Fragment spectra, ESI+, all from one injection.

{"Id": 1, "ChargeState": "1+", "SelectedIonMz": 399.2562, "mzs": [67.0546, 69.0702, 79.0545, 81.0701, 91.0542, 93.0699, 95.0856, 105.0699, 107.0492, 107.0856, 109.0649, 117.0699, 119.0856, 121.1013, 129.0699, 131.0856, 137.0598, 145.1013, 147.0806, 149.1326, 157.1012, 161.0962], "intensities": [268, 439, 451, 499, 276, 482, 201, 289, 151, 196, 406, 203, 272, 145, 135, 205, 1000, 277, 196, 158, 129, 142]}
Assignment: Candidate ion formulas, none certain: C22H39O4S+, score 0.73. Assuming C22H39O4S+: assigned ions: 137.0598 C8H9O2+, 109.0649 C7H9O+, 93.0699 C7H9+, 81.0701 C6H9+, 79.0545 C6H7+, 69.0702 C5H9+. Elutes at 181 s.

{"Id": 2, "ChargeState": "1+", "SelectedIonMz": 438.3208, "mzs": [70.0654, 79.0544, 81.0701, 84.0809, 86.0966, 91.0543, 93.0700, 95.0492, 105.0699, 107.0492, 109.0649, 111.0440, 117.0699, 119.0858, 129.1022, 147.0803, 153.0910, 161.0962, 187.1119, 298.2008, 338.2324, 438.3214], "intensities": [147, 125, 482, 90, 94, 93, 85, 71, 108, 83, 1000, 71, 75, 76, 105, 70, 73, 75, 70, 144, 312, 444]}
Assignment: Ion formula probably C25H44NO5+. Confidence 0.82. Elutes at 182 s.

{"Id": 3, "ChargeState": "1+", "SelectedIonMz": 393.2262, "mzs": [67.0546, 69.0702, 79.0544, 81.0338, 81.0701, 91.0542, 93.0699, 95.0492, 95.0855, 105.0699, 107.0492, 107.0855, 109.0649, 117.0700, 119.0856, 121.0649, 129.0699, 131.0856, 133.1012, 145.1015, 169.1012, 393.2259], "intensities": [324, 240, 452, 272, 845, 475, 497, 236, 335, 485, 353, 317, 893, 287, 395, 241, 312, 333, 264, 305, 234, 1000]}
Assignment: Fragments with one fitting formula: 105.0699 C8H9+, 93.0699 C7H9+, 91.0542 C7H7+, 81.0701 C6H9+, 79.0544 C6H7+. Elutes at 182 s.

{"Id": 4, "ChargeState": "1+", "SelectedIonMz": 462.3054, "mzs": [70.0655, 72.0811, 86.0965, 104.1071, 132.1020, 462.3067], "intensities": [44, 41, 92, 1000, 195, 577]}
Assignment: Ion formula probably C23H44NO8+. This scan alone may not settle the call. Confidence 0.70. Elutes at 183 s.

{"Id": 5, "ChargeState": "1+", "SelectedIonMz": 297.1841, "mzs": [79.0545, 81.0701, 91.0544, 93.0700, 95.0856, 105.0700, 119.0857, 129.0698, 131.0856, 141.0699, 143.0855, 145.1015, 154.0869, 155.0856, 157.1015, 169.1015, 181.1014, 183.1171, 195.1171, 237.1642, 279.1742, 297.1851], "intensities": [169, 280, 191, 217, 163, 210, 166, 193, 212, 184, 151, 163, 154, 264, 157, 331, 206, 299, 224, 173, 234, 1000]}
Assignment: Losses from the precursor: H2O to 279.1742, C2H4O2 to 237.1642. Fragments with one fitting formula: 169.1015 C13H13+, 155.0856 C12H11+, 105.0700 C8H9+, 93.0700 C7H9+, 81.0701 C6H9+. Elutes at 184 s.

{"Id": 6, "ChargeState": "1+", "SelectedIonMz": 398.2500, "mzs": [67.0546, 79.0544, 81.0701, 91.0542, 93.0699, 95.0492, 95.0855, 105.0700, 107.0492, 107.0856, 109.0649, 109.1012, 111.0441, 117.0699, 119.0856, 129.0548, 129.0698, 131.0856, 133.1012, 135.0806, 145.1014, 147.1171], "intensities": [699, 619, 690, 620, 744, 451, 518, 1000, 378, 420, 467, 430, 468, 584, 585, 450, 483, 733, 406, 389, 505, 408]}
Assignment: Fragments with one fitting formula: 105.0700 C8H9+, 93.0699 C7H9+, 91.0542 C7H7+, 81.0701 C6H9+, 67.0546 C5H7+. Elutes at 184 s.

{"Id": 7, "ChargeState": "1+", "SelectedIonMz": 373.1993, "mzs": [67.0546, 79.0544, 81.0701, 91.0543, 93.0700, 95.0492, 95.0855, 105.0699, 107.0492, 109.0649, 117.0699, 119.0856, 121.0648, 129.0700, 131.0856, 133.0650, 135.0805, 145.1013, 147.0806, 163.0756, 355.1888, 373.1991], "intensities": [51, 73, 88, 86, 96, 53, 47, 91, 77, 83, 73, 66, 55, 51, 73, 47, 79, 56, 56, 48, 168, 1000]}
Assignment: Losses from the precursor: H2O to 355.1888. Fragments with one fitting formula: 105.0699 C8H9+, 93.0700 C7H9+, 91.0543 C7H7+, 81.0701 C6H9+, 79.0544 C6H7+. Elutes at 185 s.

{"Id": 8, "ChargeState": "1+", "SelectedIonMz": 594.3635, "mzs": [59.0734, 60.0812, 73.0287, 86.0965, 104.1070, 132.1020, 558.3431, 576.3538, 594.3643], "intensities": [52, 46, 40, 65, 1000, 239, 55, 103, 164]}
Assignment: Candidate ion formulas, none certain: C32H52NO9+, score 0.84. Assuming C32H52NO9+: main product ions: 576.3538 C32H50NO8+, 558.3431 C32H48NO7+, 132.1020 C6H14NO2+, 104.1070 C5H14NO+, 86.0965 C5H12N+, 60.0812 C3H10N+. Losses from the precursor: H2O to 576.3538. Elutes at 186 s.

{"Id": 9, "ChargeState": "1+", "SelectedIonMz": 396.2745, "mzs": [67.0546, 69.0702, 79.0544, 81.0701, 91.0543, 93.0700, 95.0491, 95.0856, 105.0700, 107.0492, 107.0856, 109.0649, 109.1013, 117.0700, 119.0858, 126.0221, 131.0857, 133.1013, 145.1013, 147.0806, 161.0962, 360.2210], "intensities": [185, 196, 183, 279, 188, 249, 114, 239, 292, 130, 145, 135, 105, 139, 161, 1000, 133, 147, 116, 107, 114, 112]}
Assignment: Main product ions: 105.0700 C8H9+, 81.0701 C6H9+. Ion formula C22H38NO5+; adduct and structure open. Confidence 0.99. Elutes at 186 s.

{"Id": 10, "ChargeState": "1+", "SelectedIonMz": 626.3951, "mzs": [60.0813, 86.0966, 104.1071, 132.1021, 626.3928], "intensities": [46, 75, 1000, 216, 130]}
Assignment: Fragments with one fitting formula: 104.1071 C5H14NO+, 86.0966 C5H12N+. Elutes at 187 s.

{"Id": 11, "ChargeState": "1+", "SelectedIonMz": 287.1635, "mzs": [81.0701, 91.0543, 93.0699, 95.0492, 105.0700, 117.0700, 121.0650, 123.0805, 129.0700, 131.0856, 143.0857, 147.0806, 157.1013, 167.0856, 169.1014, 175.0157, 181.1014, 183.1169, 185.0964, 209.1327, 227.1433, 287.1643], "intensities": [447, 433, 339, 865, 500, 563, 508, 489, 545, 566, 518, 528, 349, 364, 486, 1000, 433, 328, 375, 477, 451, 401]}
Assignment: Assigned ions: 129.0700 C10H9+, 117.0700 C9H9+, 95.0492 C6H7O+. Ion formula C18H23O3+; adduct and structure open. Confidence 0.97. Elutes at 187 s.

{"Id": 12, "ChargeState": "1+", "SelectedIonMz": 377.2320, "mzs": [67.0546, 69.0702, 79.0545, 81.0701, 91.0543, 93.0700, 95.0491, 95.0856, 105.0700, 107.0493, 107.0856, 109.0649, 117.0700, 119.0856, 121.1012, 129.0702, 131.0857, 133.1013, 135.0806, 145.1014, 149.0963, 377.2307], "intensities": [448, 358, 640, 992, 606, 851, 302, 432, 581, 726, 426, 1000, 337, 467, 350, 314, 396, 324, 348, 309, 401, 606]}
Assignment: Fragments with one fitting formula: 105.0700 C8H9+, 93.0700 C7H9+, 91.0543 C7H7+, 81.0701 C6H9+, 79.0545 C6H7+. Elutes at 188 s.

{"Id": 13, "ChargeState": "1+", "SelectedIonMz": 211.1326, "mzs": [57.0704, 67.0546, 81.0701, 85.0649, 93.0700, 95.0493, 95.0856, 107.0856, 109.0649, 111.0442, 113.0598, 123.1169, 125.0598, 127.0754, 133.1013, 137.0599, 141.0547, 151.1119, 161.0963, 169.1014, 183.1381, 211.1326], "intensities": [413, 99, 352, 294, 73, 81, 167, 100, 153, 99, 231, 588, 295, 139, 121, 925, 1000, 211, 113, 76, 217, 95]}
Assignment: Ion formula C12H19O3+; adduct and structure open. This scan alone may not settle the call. Confidence 0.96. Elutes at 188 s.

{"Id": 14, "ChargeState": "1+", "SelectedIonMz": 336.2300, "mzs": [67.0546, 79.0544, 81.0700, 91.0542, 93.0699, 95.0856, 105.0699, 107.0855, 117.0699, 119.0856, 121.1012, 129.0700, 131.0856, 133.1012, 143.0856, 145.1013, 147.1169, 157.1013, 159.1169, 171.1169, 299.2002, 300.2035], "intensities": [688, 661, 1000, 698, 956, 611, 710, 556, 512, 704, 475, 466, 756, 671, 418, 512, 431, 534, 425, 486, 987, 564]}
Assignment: Ion formula probably C23H30NO+. This scan alone may not settle the call. Confidence 0.55. Elutes at 188 s.

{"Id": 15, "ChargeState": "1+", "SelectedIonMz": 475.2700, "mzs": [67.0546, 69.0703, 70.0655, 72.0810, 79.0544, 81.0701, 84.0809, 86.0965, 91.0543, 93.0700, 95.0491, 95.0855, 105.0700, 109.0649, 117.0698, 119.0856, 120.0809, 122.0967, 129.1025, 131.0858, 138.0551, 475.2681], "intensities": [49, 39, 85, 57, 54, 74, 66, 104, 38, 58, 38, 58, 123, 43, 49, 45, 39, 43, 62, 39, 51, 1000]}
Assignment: Fragments with one fitting formula: 105.0700 C8H9+, 86.0965 C5H12N+, 84.0809 C5H10N+, 81.0701 C6H9+, 70.0655 C4H8N+. Elutes at 189 s.

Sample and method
Source given for the study: environmental samples
Acquired on: Q Exactive
Preparation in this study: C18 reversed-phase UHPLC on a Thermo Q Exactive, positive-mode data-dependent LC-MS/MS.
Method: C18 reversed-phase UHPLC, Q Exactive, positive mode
Study: EMP 500 Metabolomics
